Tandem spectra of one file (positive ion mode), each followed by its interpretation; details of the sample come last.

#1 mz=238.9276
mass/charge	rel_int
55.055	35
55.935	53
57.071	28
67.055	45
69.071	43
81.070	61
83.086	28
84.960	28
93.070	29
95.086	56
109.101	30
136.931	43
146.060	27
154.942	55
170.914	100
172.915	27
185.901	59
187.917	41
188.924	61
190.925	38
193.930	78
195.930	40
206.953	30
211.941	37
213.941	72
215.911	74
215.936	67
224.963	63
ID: Reads as inorganic or metal-containing ion. Retention 24 s.

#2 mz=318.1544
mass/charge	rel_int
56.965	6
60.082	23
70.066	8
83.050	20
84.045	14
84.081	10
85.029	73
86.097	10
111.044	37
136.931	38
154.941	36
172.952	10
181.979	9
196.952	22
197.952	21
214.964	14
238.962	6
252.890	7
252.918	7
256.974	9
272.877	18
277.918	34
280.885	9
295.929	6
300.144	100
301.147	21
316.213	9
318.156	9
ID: Tentative composition C14H24NO7+. Retention 25 s.
Annotated peaks: 60.082: C3H10N+; 70.066: C4H8N+; 83.050: C5H7O+; 84.045: C4H6NO+; 84.081: C5H10N+; 85.029: C4H5O2+; 86.097: C5H12N+; 111.044: C6H7O2+; 300.144: C14H22NO6+ (loss of H2O); 318.156: C14H24NO7+ (precursor)

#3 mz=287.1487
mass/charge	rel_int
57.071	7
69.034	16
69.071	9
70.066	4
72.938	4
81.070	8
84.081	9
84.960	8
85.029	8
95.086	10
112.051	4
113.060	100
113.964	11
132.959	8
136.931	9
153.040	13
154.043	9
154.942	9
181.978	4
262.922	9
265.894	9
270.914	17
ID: [M+H]+ of C14H22O6; best candidate, uncertain: C=C(C)C(=O)OCCOCCOCCOC(=O)C(=C)C. Retention 25 s.
Structure candidates for C14H22O6 [M+H]+, most likely first: C=C(C)C(=O)OCCOCCOCCOC(=O)C(=C)C 0.54; CC=CC(=O)OCCOCCOCCOC(=O)C=CC 0.03; other 0.43
Annotated peaks: 57.071: C4H9+; 69.034: C4H5O+; 69.071: C5H9+; 81.070: C6H9+; 85.029: C4H5O2+; 95.086: C7H11+; 113.060: C6H9O2+; 153.040: C4H9O6+

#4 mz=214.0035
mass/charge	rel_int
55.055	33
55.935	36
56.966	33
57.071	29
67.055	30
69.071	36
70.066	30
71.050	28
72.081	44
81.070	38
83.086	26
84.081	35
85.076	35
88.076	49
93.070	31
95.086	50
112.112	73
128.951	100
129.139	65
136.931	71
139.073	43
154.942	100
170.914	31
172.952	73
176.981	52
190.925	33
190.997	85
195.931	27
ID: No annotation. Retention 25 s.

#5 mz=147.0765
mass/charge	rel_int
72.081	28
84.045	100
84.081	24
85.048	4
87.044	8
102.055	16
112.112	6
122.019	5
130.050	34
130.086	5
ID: [M+H]+ of C5H10N2O3, probably Glutamine, NC(=O)CCC(N)C(=O)O. Retention 26 s.
Structure candidates for C5H10N2O3 [M+H]+, most likely first: Glutamine, NC(=O)CCC(N)C(=O)O 0.90; other 0.10
Annotated peaks: 72.081: C4H10N+ (loss of CHNO3); 84.045: C4H6NO+ (loss of CH5NO2); 87.044: C4H7O2+ (loss of CH4N2O); 102.055: C4H8NO2+ (loss of CH3NO); 130.050: C5H8NO3+ (loss of NH3)

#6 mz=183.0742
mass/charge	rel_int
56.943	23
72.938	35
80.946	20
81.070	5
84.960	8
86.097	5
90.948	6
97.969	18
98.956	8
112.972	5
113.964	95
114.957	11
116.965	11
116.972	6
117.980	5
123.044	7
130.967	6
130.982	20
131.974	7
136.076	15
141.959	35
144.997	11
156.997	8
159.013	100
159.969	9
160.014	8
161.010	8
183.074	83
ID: Reads as inorganic or metal-containing ion. Retention 26 s.

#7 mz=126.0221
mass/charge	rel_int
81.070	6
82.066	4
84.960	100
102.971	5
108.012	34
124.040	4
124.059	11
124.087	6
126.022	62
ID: The ion is C2H8NO3S+. Much of the strong signal is not assigned to this ion. Retention 26 s.

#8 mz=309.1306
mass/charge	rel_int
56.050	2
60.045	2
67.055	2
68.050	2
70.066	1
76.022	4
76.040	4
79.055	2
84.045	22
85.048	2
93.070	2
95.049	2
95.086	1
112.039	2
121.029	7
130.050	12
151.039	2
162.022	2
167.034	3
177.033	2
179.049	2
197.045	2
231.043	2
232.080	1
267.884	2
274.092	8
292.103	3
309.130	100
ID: Tentative composition C14H22NaO6+. Another ion of the same compound would help confirm this. Retention 26 s.

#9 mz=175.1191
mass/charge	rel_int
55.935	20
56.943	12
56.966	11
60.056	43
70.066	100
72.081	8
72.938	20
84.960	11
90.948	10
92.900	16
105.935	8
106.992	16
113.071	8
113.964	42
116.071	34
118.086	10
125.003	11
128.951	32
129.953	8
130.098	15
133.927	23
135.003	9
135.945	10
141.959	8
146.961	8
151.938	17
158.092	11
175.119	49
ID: [M+H]+ of C6H14N4O2; best candidate, uncertain: Arginine, NC(N)=NCCCC(N)C(=O)O. Much of the strong signal is not assigned to this ion. Retention 26 s.

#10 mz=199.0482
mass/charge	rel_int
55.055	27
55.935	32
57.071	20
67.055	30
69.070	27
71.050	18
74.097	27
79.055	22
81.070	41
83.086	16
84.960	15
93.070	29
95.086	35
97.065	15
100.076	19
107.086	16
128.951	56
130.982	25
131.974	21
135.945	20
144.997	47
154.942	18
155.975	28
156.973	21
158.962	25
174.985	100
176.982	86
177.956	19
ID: By mass alone: 79.055 C6H7+, 67.055 C5H7+. Retention 27 s.

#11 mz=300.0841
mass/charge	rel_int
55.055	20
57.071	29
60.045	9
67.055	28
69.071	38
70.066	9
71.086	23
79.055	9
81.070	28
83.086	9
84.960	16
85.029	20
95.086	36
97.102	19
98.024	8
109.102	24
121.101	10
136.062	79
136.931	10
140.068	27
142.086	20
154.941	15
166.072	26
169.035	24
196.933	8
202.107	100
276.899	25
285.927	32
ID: [M+H]+ of C9H18NO8P; best candidate, uncertain: Phosphopantothenic acid, CC(C)(COP(=O)(O)O)C(O)C(=O)NCCC(=O)O. This scan alone may not settle the call. Retention 27 s.
Structure candidates for C9H18NO8P [M+H]+, most likely first: Phosphopantothenic acid, CC(C)(COP(=O)(O)O)C(O)C(=O)NCCC(=O)O 0.67; CC(C)(CO)C(O)C(=O)NCCC(=O)OP(=O)(O)O 0.03; other 0.30
Annotated peaks: 55.055: C4H7+; 57.071: C4H9+; 60.045: C2H6NO+; 67.055: C5H7+; 69.071: C5H9+; 70.066: C4H8N+; 71.086: C5H11+; 79.055: C6H7+; 81.070: C6H9+; 83.086: C6H11+; 85.029: C4H5O2+; 95.086: C7H11+; 97.102: C7H13+; 98.024: C4H4NO2+; 109.102: C8H13+; 121.101: C9H13+; 136.062: C4H10NO4+; 142.086: C7H12NO2+; 166.072: C5H12NO5+; 202.107: C9H16NO4+ (loss of H3PO4)

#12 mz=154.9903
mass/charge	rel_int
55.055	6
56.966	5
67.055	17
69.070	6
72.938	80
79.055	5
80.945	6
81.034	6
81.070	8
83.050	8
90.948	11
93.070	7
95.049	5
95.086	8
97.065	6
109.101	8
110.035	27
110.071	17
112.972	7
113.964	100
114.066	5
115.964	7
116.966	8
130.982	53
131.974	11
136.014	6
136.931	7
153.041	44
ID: Likely iron adduct ion: FeC4H7N2O+. This scan alone may not settle the call. Retention 27 s.

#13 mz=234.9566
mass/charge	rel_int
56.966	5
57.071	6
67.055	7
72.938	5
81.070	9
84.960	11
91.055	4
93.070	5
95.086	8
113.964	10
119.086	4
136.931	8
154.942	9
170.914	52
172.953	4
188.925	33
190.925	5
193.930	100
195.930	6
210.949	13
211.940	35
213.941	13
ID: Reads as inorganic or metal-containing ion. Retention 28 s.

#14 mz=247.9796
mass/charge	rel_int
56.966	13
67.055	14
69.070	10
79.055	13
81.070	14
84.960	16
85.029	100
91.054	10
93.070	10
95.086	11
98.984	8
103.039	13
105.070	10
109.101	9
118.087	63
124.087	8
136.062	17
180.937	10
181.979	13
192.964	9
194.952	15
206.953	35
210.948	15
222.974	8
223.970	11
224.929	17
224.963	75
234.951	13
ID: Unassigned. Retention 28 s.

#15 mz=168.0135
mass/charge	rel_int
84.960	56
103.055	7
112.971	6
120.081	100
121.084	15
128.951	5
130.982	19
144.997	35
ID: Reads as inorganic or metal-containing ion. This scan alone may not settle the call. Retention 28 s.

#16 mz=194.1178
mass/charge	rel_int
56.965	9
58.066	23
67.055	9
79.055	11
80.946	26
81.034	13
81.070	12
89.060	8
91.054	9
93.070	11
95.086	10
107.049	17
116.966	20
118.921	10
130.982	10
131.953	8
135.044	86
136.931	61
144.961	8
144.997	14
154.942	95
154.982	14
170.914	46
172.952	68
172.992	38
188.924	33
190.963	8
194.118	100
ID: Ion C11H16NO2+, likely [M+H]+ of C11H15NO2; structure open. Much of the strong signal is not assigned to this ion. Retention 29 s.

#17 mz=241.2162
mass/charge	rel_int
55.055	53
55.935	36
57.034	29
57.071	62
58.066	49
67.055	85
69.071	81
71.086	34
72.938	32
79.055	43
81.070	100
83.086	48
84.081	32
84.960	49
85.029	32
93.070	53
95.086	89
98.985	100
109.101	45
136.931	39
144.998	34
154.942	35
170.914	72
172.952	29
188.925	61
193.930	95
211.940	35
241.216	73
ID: By mass alone: 109.101 C8H13+, 95.086 C7H11+, 85.029 C4H5O2+, 83.086 C6H11+, 81.070 C6H9+, 71.086 C5H11+, 69.071 C5H9+, 67.055 C5H7+, 57.071 C4H9+, 57.034 C3H5O+, 55.055 C4H7+. Retention 29 s.

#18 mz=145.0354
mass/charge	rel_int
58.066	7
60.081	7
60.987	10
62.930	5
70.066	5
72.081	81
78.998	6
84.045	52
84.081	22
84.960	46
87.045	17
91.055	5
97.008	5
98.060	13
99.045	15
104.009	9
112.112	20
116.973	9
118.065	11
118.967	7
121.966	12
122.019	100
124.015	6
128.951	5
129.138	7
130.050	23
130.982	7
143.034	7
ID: No annotation. Retention 29 s.

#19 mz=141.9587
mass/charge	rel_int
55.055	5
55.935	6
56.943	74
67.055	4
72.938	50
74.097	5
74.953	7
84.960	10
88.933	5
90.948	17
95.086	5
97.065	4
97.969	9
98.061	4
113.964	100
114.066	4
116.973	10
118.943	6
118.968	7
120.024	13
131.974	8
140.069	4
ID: Likely iron adduct ion: FeC3H4NO2+. Retention 30 s.

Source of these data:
Sample origin: Mus musculus
MS platform: Q Exactive
Preparation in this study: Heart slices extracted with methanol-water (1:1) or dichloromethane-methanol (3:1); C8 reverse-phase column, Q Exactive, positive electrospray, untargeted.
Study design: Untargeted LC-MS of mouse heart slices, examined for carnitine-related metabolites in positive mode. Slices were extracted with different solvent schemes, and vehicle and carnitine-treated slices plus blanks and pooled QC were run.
Latitude and longitude as deposited: 35.19 N, 97.44 W
Extract: methanol-water (1:1)
Material: heart slices
Method: C8 column, positive mode, Q Exactive
Data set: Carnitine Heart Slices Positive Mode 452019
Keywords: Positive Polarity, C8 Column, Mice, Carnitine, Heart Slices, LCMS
